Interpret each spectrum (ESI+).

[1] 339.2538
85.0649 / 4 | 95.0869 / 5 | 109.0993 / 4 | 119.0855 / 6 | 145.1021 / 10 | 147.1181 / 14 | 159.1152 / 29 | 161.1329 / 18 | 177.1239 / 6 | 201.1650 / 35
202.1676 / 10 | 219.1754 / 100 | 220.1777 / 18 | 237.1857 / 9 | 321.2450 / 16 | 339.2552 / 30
Best ion formula, uncertain: C20H35O4+. This scan alone may not settle the call. Retention time: 4.2 min.

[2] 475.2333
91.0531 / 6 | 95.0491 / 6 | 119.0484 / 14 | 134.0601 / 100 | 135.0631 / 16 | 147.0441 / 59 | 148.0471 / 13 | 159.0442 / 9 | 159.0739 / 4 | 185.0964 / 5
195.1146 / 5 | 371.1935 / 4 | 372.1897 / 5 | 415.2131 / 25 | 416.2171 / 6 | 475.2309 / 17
Best ion formula, uncertain: C26H35O8+. This scan alone may not settle the call. Some main peaks are unassigned, so the spectrum may be mixed. Retention time: 4.3 min.

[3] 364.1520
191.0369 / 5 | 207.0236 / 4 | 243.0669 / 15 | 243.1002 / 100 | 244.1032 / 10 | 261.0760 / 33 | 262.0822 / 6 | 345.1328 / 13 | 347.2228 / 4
Best ion formula, uncertain: C20H23NNaO4+. This scan alone may not settle the call. Retention time: 4.5 min.
Assigned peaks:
243.1002 = C13H16NaO3+
261.0760 = C15H12NNaO2+•

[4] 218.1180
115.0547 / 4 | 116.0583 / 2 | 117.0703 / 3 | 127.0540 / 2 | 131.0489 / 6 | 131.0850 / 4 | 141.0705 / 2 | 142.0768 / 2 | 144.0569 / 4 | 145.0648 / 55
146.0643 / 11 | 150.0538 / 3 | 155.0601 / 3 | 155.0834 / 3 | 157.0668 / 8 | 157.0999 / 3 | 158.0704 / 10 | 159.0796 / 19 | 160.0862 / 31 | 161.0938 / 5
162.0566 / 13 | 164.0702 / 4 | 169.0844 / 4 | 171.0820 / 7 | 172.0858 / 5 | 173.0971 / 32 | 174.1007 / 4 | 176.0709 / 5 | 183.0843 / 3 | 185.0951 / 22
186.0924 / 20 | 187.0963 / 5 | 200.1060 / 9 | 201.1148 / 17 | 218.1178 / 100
Ion formula C13H16NO2+; adduct and structure open. This scan alone may not settle the call. Retention time: 4.5 min.
Assigned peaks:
115.0547 = C9H7+
117.0703 = C9H9+
127.0540 = C10H7+
131.0489 = C9H7O+
131.0850 = C10H11+
141.0705 = C11H9+
145.0648 = C10H9O+
164.0702 = C9H10NO2+
173.0971 = C12H13O+
176.0709 = C10H10NO2+
186.0924 = C12H12NO+
201.1148 = C13H15NO+•
218.1178 = C13H16NO2+ (precursor)

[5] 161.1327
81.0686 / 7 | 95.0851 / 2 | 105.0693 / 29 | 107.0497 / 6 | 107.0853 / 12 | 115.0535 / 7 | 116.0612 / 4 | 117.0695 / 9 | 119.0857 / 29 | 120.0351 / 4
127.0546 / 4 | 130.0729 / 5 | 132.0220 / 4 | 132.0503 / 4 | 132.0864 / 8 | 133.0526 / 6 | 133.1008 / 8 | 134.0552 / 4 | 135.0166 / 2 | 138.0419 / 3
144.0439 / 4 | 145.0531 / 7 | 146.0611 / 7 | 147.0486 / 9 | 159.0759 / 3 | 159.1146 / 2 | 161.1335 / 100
Ion formula C12H17+; adduct and structure open. Retention time: 4.5 min.

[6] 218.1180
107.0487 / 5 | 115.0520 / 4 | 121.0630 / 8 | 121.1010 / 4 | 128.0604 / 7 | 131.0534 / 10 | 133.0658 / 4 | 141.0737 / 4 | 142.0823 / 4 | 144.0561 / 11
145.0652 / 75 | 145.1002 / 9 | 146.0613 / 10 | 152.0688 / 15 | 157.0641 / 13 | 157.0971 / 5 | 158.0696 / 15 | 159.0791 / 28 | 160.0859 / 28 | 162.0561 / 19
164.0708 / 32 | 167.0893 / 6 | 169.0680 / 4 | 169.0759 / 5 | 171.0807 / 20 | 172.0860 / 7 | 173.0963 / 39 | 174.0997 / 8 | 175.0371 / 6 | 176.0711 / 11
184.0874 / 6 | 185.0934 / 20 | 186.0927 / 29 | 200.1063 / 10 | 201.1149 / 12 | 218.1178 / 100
Ion formula C13H16NO2+; adduct and structure open. This scan alone may not settle the call. Retention time: 4.5 min.
Assigned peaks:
107.0487 = C7H7O+
121.1010 = C9H13+
133.0658 = C9H9O+
145.0652 = C10H9O+
157.0641 = C11H9O+
162.0561 = C9H8NO2+
164.0708 = C9H10NO2+
171.0807 = C12H11O+
173.0963 = C12H13O+
176.0711 = C10H10NO2+
200.1063 = C13H14NO+
201.1149 = C13H15NO+•
218.1178 = C13H16NO2+ (precursor)
Chance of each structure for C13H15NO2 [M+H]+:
1-amino-3-naphthalen-1-yloxypropan-2-ol, NCC(O)COc1cccc2ccccc12: 30%
none of these: 70%

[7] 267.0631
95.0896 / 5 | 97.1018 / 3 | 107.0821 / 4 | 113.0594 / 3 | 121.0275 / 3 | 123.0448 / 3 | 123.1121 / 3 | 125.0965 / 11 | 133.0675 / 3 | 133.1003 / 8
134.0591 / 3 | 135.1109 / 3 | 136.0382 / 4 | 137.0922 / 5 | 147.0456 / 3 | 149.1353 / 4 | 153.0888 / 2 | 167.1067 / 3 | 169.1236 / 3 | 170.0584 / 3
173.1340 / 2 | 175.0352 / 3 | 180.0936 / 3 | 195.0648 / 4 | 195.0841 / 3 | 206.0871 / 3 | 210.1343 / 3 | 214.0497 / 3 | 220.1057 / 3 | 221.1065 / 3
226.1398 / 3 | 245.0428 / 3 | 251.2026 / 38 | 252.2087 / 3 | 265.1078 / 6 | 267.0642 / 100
Ion formula C14H12NaO4+; adduct and structure open. Another ion of the same compound would help confirm this. Retention time: 4.5 min.

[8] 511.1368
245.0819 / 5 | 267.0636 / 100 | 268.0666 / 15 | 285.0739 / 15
Best ion formula, uncertain: C28H24NaO8+. Retention time: 4.5 min.
Assigned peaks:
245.0819 = C14H13O4+
267.0636 = C14H12NaO4+
285.0739 = C14H14NaO5+

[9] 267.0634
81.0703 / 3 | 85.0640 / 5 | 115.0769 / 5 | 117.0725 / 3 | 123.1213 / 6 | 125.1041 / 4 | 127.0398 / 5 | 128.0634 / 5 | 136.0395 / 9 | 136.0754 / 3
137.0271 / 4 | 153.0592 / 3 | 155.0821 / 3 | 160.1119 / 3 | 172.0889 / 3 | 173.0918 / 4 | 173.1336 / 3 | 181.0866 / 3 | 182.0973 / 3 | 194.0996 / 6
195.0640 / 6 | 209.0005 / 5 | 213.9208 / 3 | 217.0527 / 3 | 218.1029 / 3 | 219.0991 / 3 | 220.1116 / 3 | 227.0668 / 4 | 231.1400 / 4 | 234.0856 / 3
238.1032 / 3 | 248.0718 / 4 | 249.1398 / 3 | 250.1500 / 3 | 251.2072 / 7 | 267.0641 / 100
Ion formula C14H12NaO4+; adduct and structure open. Another ion of the same compound would help confirm this. Retention time: 4.6 min.

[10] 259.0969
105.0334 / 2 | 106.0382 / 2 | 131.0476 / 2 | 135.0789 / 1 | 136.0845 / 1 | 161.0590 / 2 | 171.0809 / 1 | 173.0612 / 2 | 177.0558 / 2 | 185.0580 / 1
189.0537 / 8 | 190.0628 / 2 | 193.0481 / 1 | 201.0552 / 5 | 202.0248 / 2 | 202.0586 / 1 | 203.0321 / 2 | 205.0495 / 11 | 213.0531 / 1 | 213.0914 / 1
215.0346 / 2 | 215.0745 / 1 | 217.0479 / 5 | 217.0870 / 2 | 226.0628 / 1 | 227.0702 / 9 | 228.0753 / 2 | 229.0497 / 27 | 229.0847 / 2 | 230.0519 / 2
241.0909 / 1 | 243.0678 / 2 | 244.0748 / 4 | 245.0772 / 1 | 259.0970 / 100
Ion formula C15H15O4+; adduct and structure open. This scan alone may not settle the call. Retention time: 4.6 min.
Assigned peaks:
105.0334 = C7H5O+
161.0590 = C10H9O2+
171.0809 = C12H11O+
201.0552 = C12H9O3+
205.0495 = C11H9O4+
213.0914 = C14H13O2+
215.0346 = C12H7O4+
217.0870 = C13H13O3+
227.0702 = C14H11O3+
229.0497 = C13H9O4+
259.0970 = C15H15O4+ (precursor)
Chance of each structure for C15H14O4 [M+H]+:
Alloxanthoxyletin, COc1cc2oc(=O)ccc2c2c1C=CC(C)(C)O2: 8%
4-methoxy-8,8-dimethylpyrano[2,3-f]chromen-2-one, COc1cc(=O)oc2c3c(ccc12)OC(C)(C)C=C3: 4%
Xanthoxyletin, COc1c2c(cc3oc(=O)ccc13)OC(C)(C)C=C2: 4%
5-Methoxyseselin, COc1cc2c(c3oc(=O)ccc13)C=CC(C)(C)O2: 4%
none of these: 80%

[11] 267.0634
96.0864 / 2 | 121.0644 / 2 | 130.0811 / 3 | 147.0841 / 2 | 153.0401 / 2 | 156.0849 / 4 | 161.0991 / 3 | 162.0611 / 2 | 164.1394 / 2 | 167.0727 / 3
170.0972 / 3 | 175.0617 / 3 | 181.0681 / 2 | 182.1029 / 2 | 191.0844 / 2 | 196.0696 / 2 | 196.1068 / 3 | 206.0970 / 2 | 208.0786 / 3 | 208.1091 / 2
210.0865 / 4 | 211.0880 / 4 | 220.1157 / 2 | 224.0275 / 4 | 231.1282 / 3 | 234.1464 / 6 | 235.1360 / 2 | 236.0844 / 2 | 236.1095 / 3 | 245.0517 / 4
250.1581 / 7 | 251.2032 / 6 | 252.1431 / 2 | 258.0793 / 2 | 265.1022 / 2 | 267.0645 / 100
Best ion formula, uncertain: C14H12NaO4+. Another ion of the same compound would help confirm this. Retention time: 4.6 min.

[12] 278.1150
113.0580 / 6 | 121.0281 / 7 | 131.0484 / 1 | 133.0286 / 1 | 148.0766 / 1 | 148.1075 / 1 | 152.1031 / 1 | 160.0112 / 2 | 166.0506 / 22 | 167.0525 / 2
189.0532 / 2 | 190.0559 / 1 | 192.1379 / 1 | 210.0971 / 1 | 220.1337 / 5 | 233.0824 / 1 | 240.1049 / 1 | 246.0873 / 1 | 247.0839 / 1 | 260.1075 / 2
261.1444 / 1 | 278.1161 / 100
Ion formula C16H17NNaO2+; adduct and structure open. Another ion of the same compound would help confirm this. Retention time: 4.6 min.

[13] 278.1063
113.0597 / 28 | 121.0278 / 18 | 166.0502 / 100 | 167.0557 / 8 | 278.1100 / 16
Low-mass fragments fit 113.0597 C6H9O2+. Ranked ion formulas (unconfirmed): C11H20NO5S+, score 0.37. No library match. Retention time: 4.6 min.

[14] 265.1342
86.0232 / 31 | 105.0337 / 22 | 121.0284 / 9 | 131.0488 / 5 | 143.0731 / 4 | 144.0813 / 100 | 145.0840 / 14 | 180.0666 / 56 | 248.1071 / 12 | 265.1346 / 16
Tentatively N-[2-(1H-indol-3-yl)ethyl]benzamide, O=C(NCCc1c[nH]c2ccccc12)c1ccccc1 (C17H16N2O, [M+H]+). Class: Indoles and derivatives. Retention time: 4.7 min.
Assigned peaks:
105.0337 = C7H5O+
131.0488 = C9H7O+
144.0813 = C10H10N+
248.1071 = C17H14NO+
Chance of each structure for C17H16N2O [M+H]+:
N-[2-(1H-indol-3-yl)ethyl]benzamide, O=C(NCCc1c[nH]c2ccccc12)c1ccccc1: 67%
2-[2-(1H-indol-3-yl)ethyliminomethyl]phenol, Oc1ccccc1C=NCCc1c[nH]c2ccccc12: 5%
none of these: 28%

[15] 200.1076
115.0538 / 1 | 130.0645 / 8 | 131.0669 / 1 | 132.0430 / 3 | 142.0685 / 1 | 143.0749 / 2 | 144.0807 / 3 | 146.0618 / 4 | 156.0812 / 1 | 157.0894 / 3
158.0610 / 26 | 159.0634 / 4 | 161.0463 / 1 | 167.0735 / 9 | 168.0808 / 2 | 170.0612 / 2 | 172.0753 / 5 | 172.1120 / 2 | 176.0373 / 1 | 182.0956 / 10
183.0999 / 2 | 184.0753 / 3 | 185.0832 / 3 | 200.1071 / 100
Ion formula C13H14NO+; adduct and structure open. This scan alone may not settle the call. Retention time: 4.7 min.
Assigned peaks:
115.0538 = C9H7+
130.0645 = C9H8N+
144.0807 = C10H10N+
156.0812 = C11H10N+
157.0894 = C11H11N+•
158.0610 = C10H8NO+
167.0735 = C12H9N+•
168.0808 = C12H10N+
172.0753 = C11H10NO+
172.1120 = C12H14N+
184.0753 = C12H10NO+
200.1071 = C13H14NO+ (precursor)
Chance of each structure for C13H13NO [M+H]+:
3-(3'-Methyl-2'-butenylidene)-2-indolinone, CC(C)=CC=C1C(=O)Nc2ccccc21: 13%
2-(3-methylbut-2-enylidene)-1H-indol-3-one, CC(C)=CC=C1Nc2ccccc2C1=O: 3%
C=C1CC2(C)c3ccccc3NC(=O)C12: 3%
none of these: 81%

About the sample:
Species: Citrus sinensis
MS platform: maXis 4G
Preparation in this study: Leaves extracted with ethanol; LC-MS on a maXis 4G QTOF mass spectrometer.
Sample metadata: material: leaf; method: maXis 4G LC-MS; extract: ethanol
Project: UCR citrus survivor study orchard samples 2018
Keywords: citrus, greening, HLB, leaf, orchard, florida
